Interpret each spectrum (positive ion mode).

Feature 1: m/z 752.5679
strong (>30%): 245.2264 [C18H29+] 257.2255 274.2529 [C19H32N+] 275.2380 [C19H31O+] 280.2618 292.2649 [C19H34NO+] 413.2661 414.2705 554.4932
medium (5-30%): 145.1039
ID: A weak lead: HexCer 37:4;O3, C43H77NO9, [M+H]+. A better scan would help confirm this. (p = 0.53). Retention 503 s.

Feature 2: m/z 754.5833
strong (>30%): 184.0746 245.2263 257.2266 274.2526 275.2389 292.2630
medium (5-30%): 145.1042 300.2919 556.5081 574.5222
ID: Losses from the precursor: C6H12O6 to 574.5222. Formula: undetermined. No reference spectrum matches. Retention 511 s.

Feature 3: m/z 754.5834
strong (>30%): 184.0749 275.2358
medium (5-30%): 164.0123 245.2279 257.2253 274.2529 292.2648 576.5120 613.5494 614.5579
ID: Formula: undetermined. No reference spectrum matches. Retention 512 s.

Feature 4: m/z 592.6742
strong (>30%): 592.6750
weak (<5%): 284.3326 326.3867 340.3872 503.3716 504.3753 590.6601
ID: Ion formula C41H86N+; adduct and structure open. A better scan would help confirm this. Retention 513 s.

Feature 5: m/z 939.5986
strong (>30%): 939.5996 [C56H84NaO10+ (precursor)]
medium (5-30%): 415.1723 528.3043
weak (<5%): 219.1764 [C15H23O+] 416.1789 471.2393 472.2426 527.2946 529.3090 582.2390
ID: Ion formula probably C56H84NaO10+. (p = 0.57). Retention 521 s.
Ranked candidates for C56H84O10 [M+Na]+: CC(C)(C)c1cc(CCC(=O)OCC(CO)(COC(=O)CCc2cc(C(C)(C)C)c(O)c(C(C)(C)C)c2)COC(=O)CCc2cc(C(C)(C)C)c(O)c(C(C)(C)C)c2)cc(C(C)(C)C)c1O (38%); not listed (62%)

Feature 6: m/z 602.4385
strong (>30%): 602.4382 [C34H61NNaO6+ (precursor)]
medium (5-30%): 376.1745 [C18H27NNaO6+] 378.1883 [C18H29NNaO6+] 488.2995 [C26H43NNaO6+] 489.2994 490.3132 [C26H45NNaO6+] 491.3168 599.4689 600.4224
weak (<5%): 379.1886
ID: Ion formula probably C34H61NNaO6+. A better scan would help confirm this. (p = 0.86). Retention 528 s.

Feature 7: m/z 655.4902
strong (>30%): 655.4902 [C39H68NaO6+ (precursor)]
medium (5-30%): 301.2138 [C18H30NaO2+] 319.2241 [C18H32NaO3+] 320.2232 337.2731 375.2488
weak (<5%): 133.1025 [C10H13+] 359.2605 376.2527 653.4865
ID: Ion formula probably C39H68NaO6+. (p = 0.57). Retention 538 s.

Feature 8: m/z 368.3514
strong (>30%): 282.3164 [C19H40N+ (loss of C4H6O2)]
medium (5-30%): 184.0739 283.3197 326.3412 [C21H44NO+ (loss of C2H2O)] 366.4083
weak (<5%): 208.2130 308.3359 324.3270 327.3397 366.3722
ID: Ion formula C23H46NO2+; adduct and structure open. A better scan would help confirm this. (p = 0.94). Retention 541 s.

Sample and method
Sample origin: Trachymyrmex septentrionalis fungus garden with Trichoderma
Acquired on: impact
Study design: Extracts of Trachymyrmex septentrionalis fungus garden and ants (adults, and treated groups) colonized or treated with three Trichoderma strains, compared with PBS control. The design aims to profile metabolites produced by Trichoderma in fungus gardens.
Sample: treatment: Trichoderma sp. JKS1884; material: fungus garden; extract: dichloromethane-methanol 2:1
Dataset: Trachymyrmex septentrionalis fungus garden colonized with Trichoderma sp JKS1879 JKS1921 and JKS1884
Keywords: Fungus garden, Trichoderma
MassIVE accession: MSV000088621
